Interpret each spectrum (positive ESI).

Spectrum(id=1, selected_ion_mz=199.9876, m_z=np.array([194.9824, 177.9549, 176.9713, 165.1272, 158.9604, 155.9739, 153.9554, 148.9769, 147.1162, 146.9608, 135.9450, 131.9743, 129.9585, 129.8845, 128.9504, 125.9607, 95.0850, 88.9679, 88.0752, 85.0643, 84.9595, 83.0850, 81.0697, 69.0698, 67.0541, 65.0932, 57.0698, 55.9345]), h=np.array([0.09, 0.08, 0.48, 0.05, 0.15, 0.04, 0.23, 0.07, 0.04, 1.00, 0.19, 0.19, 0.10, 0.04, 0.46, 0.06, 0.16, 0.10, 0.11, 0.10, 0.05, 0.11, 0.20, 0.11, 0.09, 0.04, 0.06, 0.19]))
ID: Reads as inorganic or metal-containing ion. Retention 7.0 min.

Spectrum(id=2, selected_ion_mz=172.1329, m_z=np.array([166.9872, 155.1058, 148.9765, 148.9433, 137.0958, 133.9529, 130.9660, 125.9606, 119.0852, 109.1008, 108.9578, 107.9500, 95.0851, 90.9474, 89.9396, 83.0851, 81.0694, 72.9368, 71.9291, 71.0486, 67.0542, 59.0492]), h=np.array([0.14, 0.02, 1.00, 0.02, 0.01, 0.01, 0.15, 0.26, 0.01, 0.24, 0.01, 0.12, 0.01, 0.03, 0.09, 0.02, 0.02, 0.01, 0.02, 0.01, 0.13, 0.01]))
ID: Likely formula C9H14O2 ([M+NH4]+, ion C9H18NO2+). Some main peaks are unassigned, so the spectrum may be mixed. Retention 7.0 min.

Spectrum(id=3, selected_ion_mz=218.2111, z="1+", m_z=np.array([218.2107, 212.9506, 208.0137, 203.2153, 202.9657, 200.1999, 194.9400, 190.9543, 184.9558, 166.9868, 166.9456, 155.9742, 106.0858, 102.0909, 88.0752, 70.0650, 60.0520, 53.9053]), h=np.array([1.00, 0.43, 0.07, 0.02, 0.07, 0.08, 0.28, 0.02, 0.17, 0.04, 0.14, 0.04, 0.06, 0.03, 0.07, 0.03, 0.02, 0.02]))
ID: The ion is C12H28NO2+. Some main peaks are unassigned, so the spectrum may be mixed. Retention 7.1 min.

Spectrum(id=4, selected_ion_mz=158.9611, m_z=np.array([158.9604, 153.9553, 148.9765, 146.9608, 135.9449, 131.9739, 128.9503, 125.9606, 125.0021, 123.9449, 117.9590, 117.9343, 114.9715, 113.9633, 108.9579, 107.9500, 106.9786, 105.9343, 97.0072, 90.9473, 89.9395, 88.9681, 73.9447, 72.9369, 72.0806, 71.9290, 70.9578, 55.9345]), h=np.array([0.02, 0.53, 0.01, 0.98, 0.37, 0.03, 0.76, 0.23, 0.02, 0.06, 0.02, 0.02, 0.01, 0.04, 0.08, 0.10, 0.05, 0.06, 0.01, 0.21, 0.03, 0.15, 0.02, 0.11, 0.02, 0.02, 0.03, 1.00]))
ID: Reads as inorganic or metal-containing ion. Retention 7.1 min.

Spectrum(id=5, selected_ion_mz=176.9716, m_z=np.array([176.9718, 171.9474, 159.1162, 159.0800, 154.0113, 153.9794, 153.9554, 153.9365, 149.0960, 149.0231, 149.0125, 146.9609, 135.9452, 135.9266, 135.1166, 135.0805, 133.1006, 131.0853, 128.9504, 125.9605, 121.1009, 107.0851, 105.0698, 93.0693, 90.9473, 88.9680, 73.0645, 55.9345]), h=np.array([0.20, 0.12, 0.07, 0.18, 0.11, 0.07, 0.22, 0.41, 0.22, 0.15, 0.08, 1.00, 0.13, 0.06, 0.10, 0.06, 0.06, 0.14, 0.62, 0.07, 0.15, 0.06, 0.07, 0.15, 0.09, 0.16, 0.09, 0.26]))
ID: Reads as inorganic or metal-containing ion. Retention 7.1 min.

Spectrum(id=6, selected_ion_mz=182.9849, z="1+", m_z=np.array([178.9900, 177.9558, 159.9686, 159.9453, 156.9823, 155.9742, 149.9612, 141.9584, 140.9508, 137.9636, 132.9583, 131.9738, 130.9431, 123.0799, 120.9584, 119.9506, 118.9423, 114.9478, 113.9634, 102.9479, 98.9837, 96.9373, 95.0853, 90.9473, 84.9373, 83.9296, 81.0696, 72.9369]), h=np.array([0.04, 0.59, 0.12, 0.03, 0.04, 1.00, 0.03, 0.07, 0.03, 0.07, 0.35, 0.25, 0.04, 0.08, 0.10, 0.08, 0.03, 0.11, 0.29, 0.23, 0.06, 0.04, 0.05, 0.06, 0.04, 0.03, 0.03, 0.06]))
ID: Reads as inorganic or metal-containing ion. Retention 7.1 min.

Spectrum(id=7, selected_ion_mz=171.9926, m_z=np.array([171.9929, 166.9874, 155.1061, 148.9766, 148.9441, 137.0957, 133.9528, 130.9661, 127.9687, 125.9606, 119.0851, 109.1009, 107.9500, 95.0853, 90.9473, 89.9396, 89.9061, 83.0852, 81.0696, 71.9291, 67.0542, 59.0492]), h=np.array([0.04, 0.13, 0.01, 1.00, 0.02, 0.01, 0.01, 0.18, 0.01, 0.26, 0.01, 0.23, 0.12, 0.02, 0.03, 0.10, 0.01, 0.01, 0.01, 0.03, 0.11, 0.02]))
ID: Reads as inorganic or metal-containing ion. Retention 7.1 min.

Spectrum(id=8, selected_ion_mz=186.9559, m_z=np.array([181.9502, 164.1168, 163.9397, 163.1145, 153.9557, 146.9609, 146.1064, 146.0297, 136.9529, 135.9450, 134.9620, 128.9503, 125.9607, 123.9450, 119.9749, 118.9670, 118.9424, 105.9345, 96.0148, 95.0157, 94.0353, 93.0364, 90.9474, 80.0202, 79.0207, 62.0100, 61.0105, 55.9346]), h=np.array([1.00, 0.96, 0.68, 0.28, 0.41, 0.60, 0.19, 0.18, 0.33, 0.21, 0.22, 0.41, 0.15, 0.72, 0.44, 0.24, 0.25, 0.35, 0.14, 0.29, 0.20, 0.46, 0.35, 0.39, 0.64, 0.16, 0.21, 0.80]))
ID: Reads as inorganic or metal-containing ion. Retention 7.1 min.

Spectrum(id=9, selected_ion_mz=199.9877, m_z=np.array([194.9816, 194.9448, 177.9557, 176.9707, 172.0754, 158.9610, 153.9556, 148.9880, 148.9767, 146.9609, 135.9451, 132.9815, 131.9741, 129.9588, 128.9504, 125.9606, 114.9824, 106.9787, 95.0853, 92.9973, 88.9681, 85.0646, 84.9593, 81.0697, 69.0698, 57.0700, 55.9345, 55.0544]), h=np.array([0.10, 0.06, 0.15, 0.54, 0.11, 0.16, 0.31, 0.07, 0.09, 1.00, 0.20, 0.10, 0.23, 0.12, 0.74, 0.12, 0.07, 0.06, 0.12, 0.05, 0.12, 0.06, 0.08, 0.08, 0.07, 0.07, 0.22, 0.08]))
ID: Reads as inorganic or metal-containing ion. Retention 7.1 min.

Spectrum(id=10, selected_ion_mz=213.1119, z="1+", m_z=np.array([213.1110, 195.1011, 177.0909, 167.1422, 167.1063, 153.0907, 151.1112, 149.0958, 139.0750, 135.1166, 125.0593, 123.0802, 121.1005, 111.1165, 109.1009, 109.0646, 107.0852, 97.1009, 95.0853, 93.0697, 88.0753, 83.0852, 81.0698, 73.0395, 69.0697, 61.0396, 57.0701, 55.0544]), h=np.array([0.12, 0.09, 0.10, 0.09, 0.38, 0.15, 0.22, 0.36, 0.37, 0.09, 0.10, 0.25, 0.23, 0.09, 0.31, 0.08, 0.82, 0.27, 0.21, 0.12, 0.17, 0.19, 0.16, 1.00, 0.19, 0.15, 0.34, 0.12]), assignment=["C11H17O4+ precursor", "C11H15O3+ (H2O lost)", "C11H13O2+ (2 H2O lost)", "", "C10H15O2+ (CH2O2 lost)", "C9H13O2+ (C2H4O2 lost)", "C10H15O+ (CH2O3 lost)", "C10H13O+ (CH2O2 + H2O lost)", "C8H11O2+ (C3H6O2 lost)", "C10H15+ (CH2O4 lost)", "C7H9O2+ (C4H8O2 lost)", "C8H11O+ (C3H6O3 lost)", "C9H13+ (C2H4O4 lost)", "C8H15+ (C3H2O4 lost)", "C8H13+ (C3H4O4 lost)", "C7H9O+ (C4H8O3 lost)", "C8H11+ (C3H6O4 lost)", "C7H13+ (C4H4O4 lost)", "C7H11+ (C4H6O4 lost)", "C7H9+ (C4H8O4 lost)", "", "C6H11+ (C5H6O4 lost)", "C6H9+ (C5H8O4 lost)", "", "C5H9+ (C6H8O4 lost)", "", "C4H9+ (C7H8O4 lost)", "C4H7+ (C7H10O4 lost)"])
ID: Likely formula C11H16O4 ([M+H]+, ion C11H17O4+). Retention 7.2 min.

Spectrum(id=11, selected_ion_mz=213.1958, z="1+", m_z=np.array([213.1960, 177.0906, 167.1425, 167.1065, 153.0905, 151.1110, 149.0953, 139.0749, 135.1169, 125.0958, 125.0594, 123.0798, 121.1010, 111.0802, 109.1008, 107.0851, 97.1008, 95.0852, 93.0697, 88.0753, 83.0852, 81.0695, 79.0540, 73.0395, 69.0699, 61.0397, 57.0700, 55.0544]), h=np.array([0.42, 0.07, 0.07, 0.14, 0.10, 0.07, 0.13, 0.22, 0.06, 0.08, 0.06, 0.13, 0.10, 0.07, 0.14, 0.31, 0.17, 0.14, 0.09, 0.16, 0.17, 0.09, 0.06, 1.00, 0.14, 0.14, 0.22, 0.10]), assignment=["C12H25N2O+ precursor", "", "C11H19O+ (CH6N2 lost)", "", "", "", "", "", "C10H15+ (C2H10N2O lost)", "C8H13O+ (C4H12N2 lost)", "", "", "C9H13+ (C3H12N2O lost)", "C7H11O+ (C5H14N2 lost)", "C8H13+ (C4H12N2O lost)", "C8H11+ (C4H14N2O lost)", "C7H13+ (C5H12N2O lost)", "C7H11+ (C5H14N2O lost)", "C7H9+ (C5H16N2O lost)", "C4H10NO+ (C8H15N lost)", "C6H11+ (C6H14N2O lost)", "C6H9+ (C6H16N2O lost)", "C6H7+ (C6H18N2O lost)", "C2H5N2O+ (C10H20 lost)", "C5H9+ (C7H16N2O lost)", "", "C4H9+ (C8H16N2O lost)", "C4H7+ (C8H18N2O lost)"])
ID: Likely formula C12H24N2O ([M+H]+, ion C12H25N2O+). This scan alone may not settle the call. Retention 7.2 min.

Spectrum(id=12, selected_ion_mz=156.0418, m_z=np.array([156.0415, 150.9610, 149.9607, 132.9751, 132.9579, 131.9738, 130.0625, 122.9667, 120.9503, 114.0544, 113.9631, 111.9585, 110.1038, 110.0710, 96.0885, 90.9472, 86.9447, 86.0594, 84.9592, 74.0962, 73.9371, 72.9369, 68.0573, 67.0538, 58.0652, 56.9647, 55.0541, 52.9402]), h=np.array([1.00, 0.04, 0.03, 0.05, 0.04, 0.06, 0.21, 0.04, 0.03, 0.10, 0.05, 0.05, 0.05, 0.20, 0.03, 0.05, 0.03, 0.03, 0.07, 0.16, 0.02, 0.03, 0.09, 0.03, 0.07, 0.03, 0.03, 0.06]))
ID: Losses from the precursor: H3PO4 to 58.0652. Retention 7.2 min.

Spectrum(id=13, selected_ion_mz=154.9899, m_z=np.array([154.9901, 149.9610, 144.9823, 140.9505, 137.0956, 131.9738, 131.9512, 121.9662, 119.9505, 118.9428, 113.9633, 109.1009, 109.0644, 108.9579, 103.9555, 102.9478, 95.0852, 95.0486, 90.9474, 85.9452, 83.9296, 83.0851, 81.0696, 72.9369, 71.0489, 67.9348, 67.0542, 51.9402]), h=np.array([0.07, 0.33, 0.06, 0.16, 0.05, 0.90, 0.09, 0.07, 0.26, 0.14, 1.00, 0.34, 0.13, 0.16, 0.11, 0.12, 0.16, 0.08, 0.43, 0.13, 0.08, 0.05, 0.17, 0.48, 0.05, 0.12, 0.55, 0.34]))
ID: Likely iron adduct ion: FeC4H7N2O+. Retention 7.2 min.

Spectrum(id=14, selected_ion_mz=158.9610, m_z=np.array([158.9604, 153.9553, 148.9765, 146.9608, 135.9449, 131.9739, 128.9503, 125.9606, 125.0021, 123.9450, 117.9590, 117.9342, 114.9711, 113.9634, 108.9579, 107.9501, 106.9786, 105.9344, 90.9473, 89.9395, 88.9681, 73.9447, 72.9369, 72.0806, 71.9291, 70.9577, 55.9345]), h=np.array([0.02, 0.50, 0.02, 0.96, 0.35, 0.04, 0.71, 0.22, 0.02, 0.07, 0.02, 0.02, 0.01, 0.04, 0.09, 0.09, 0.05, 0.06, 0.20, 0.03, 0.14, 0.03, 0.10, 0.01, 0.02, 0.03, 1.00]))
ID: Reads as inorganic or metal-containing ion. Retention 7.2 min.

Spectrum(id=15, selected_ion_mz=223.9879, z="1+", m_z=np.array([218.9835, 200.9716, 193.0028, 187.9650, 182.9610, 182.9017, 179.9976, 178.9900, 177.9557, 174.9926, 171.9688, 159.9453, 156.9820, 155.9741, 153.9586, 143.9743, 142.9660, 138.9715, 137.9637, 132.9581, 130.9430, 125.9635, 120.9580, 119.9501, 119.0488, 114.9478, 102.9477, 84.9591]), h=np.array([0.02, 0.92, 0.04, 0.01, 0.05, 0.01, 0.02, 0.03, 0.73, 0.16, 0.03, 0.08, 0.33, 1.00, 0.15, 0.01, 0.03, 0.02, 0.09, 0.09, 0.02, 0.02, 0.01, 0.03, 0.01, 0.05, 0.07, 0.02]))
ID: Reads as inorganic or metal-containing ion. Retention 7.2 min.

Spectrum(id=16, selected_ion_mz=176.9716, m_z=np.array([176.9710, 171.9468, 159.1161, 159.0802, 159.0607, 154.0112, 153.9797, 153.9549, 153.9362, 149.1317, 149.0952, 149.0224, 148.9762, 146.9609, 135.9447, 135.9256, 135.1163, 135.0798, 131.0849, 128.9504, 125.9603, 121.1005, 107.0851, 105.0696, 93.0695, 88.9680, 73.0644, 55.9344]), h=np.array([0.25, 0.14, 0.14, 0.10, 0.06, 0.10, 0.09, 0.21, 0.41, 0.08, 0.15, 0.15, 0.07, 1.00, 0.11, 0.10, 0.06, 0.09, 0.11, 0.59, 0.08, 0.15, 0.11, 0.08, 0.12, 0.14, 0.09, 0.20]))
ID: Reads as inorganic or metal-containing ion. Retention 7.2 min.

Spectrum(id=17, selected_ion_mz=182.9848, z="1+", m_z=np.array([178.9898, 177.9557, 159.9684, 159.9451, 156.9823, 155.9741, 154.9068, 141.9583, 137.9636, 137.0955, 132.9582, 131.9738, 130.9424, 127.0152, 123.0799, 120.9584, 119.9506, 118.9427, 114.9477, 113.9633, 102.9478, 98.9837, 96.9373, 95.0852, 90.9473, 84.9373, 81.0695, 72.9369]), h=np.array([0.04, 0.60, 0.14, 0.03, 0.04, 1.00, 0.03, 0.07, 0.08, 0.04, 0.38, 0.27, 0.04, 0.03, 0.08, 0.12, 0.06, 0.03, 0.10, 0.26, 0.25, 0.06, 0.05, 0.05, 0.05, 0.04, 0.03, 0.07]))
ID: Reads as inorganic or metal-containing ion. Retention 7.2 min.

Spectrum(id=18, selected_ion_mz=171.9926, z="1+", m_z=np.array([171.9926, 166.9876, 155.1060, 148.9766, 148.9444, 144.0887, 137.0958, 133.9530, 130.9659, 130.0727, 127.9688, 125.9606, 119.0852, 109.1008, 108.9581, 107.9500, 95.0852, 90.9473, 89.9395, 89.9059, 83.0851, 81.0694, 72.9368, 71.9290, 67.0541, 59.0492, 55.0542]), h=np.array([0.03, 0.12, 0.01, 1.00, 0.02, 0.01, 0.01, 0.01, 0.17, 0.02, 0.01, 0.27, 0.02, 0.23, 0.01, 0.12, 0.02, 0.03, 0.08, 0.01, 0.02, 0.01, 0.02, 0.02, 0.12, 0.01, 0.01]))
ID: Reads as inorganic or metal-containing ion. Retention 7.2 min.

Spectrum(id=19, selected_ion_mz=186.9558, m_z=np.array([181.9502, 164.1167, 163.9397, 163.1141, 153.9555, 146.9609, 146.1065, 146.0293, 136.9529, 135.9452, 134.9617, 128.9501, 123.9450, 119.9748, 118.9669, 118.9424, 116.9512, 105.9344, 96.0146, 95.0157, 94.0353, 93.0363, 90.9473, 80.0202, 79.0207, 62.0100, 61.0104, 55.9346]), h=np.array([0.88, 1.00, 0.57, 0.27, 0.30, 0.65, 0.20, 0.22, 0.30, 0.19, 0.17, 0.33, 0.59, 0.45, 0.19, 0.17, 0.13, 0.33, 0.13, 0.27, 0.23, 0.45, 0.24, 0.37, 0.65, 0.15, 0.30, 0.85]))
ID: Reads as inorganic or metal-containing ion. Retention 7.2 min.

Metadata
Run type: blank
Method: laboratory 16
Project: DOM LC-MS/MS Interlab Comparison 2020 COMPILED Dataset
